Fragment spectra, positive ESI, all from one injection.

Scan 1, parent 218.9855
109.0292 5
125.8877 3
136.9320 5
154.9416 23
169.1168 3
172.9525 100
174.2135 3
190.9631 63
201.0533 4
Likely inorganic or metal-containing ion. Retention 34.4 min.

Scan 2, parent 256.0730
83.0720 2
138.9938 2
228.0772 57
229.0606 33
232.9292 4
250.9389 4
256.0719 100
Formula: undetermined. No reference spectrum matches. Retention 34.4 min.

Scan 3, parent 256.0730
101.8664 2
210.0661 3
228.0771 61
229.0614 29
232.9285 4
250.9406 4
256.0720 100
Formula: undetermined. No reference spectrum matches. Retention 34.4 min.

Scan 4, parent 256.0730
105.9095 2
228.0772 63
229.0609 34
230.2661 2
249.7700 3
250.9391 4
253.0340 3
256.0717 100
Formula: undetermined. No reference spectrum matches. Retention 34.4 min.

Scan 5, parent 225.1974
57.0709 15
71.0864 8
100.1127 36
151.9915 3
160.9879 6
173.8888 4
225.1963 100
Low-mass fragments fit 100.1127 C6H14N+, 71.0864 C5H11+, 57.0709 C4H9+. Formula: undetermined. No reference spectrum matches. Retention 34.5 min.

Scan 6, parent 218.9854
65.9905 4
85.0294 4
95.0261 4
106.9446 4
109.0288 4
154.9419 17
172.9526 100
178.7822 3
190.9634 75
Likely inorganic or metal-containing ion. Retention 34.5 min.

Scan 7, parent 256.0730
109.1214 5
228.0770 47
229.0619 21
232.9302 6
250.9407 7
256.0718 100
Formula: undetermined. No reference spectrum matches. Retention 34.5 min.

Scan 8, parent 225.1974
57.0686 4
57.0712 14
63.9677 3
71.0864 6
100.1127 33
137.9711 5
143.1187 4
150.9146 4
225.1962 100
Low-mass fragments fit 100.1127 C6H14N+, 71.0864 C5H11+, 57.0712 C4H9+, 57.0686 C4H9+. Formula: undetermined. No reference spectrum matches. Retention 34.5 min.

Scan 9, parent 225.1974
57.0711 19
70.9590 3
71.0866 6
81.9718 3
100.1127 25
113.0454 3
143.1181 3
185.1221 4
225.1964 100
Low-mass fragments fit 100.1127 C6H14N+, 71.0866 C5H11+, 57.0711 C4H9+. Formula: undetermined. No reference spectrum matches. Retention 34.5 min.

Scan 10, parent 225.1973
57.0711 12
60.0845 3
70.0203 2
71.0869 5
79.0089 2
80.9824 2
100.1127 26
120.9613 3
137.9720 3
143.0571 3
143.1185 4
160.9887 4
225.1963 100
Low-mass fragments fit 100.1127 C6H14N+, 71.0869 C5H11+, 57.0711 C4H9+. Formula: undetermined. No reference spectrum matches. Retention 34.5 min.

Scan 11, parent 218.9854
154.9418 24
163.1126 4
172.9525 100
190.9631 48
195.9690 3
Likely inorganic or metal-containing ion. Retention 34.5 min.

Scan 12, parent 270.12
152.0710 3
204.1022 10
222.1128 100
Formula: undetermined. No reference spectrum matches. Retention 34.6 min.

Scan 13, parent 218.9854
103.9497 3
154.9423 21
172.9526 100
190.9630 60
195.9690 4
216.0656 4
Likely inorganic or metal-containing ion. Retention 34.6 min.

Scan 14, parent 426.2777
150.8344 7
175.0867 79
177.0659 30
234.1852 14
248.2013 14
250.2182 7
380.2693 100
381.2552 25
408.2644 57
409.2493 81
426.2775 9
Formula: undetermined. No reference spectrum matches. Retention 34.7 min.

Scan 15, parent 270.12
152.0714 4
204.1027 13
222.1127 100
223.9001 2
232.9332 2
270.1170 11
Formula: undetermined. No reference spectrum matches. Retention 34.7 min.

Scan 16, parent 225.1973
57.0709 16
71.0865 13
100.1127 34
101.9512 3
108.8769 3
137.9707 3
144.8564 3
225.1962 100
Low-mass fragments fit 100.1127 C6H14N+, 71.0865 C5H11+, 57.0709 C4H9+. Formula: undetermined. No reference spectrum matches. Retention 34.7 min.

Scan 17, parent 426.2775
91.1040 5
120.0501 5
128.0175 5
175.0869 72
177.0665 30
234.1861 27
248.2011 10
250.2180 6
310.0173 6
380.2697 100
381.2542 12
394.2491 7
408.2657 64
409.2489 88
Formula: undetermined. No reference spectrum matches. Retention 34.7 min.

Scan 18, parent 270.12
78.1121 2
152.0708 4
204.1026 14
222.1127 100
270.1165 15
Formula: undetermined. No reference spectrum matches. Retention 34.7 min.

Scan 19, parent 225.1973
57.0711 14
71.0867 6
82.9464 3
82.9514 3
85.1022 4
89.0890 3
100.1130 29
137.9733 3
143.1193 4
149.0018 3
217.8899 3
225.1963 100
Low-mass fragments fit 100.1130 C6H14N+, 85.1022 C6H13+, 71.0867 C5H11+, 57.0711 C4H9+. Formula: undetermined. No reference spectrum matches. Retention 34.7 min.

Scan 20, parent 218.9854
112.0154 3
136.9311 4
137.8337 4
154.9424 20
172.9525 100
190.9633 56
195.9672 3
Likely inorganic or metal-containing ion. Retention 34.7 min.

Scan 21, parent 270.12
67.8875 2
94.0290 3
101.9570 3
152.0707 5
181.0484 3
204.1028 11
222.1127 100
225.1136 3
Formula: undetermined. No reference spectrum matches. Retention 34.7 min.

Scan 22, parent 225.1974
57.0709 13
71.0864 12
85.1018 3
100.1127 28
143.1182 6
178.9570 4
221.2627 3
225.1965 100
Low-mass fragments fit 100.1127 C6H14N+, 85.1018 C6H13+, 71.0864 C5H11+, 57.0709 C4H9+. Formula: undetermined. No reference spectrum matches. Retention 34.7 min.

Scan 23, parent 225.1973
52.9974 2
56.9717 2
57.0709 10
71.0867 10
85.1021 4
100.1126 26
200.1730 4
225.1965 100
Low-mass fragments fit 100.1126 C6H14N+, 85.1021 C6H13+, 71.0867 C5H11+, 57.0709 C4H9+. Formula: undetermined. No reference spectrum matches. Retention 34.8 min.

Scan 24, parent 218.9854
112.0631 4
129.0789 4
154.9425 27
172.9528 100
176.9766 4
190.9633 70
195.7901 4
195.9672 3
Likely inorganic or metal-containing ion. Retention 34.8 min.

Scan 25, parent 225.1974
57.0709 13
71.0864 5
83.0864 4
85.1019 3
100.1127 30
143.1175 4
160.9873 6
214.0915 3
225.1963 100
Low-mass fragments fit 100.1127 C6H14N+, 85.1019 C6H13+, 83.0864 C6H11+, 71.0864 C5H11+, 57.0709 C4H9+. Formula: undetermined. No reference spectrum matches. Retention 34.8 min.

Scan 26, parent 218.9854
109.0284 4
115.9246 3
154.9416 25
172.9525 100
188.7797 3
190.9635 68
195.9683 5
Likely inorganic or metal-containing ion. Retention 34.8 min.

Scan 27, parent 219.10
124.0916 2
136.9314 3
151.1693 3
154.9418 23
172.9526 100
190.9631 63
Likely inorganic or metal-containing ion. Retention 34.8 min.

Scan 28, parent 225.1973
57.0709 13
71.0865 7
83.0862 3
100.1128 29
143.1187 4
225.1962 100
Low-mass fragments fit 100.1128 C6H14N+, 83.0862 C6H11+, 71.0865 C5H11+, 57.0709 C4H9+. Formula: undetermined. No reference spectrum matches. Retention 34.8 min.

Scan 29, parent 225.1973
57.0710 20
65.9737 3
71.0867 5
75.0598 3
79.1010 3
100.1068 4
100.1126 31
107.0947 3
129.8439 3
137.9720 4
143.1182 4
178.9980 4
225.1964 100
Low-mass fragments fit 100.1126 C6H14N+, 71.0867 C5H11+, 57.0710 C4H9+. Formula: undetermined. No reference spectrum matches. Retention 34.8 min.

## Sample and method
Organism or sample type: Streptomyces coelicolor
MS platform: Diones UltiMate 3000
Preparation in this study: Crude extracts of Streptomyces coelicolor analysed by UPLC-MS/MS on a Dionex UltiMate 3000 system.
Dataset: Streptomyces data August 2019
Keywords: Streptomyces
